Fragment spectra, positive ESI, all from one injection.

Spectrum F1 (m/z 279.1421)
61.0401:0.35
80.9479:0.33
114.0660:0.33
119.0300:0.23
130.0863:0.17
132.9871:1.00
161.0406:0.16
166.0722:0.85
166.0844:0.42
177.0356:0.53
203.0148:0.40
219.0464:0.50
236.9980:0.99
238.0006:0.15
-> By mass alone: 130.0863 C6H12NO2+, 114.0660 C4H8N3O+. RT = 18 s

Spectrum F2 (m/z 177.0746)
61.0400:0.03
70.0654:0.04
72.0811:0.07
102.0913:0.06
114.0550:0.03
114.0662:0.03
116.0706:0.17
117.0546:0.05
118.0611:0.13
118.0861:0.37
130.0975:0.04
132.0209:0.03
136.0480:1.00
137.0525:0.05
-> By mass alone: 116.0706 C5H10NO2+, 72.0811 C4H10N+. RT = 18 s

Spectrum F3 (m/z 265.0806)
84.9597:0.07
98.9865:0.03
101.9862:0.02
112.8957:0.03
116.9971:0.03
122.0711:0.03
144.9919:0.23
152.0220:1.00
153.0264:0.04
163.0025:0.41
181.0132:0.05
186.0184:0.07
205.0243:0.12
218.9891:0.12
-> Candidate ion formulas, none certain: C12H13N2O5+ (51% of fragment height). RT = 18 s

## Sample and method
Organism: Rattus norvegicus
MS platform: Q Exactive
Study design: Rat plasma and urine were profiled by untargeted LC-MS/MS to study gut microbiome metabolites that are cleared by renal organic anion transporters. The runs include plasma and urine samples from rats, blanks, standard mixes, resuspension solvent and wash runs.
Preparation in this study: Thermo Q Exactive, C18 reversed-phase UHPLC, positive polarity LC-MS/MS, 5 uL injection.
Method: C18 RP-UHPLC, Q Exactive, positive mode
Material: urine
MassIVE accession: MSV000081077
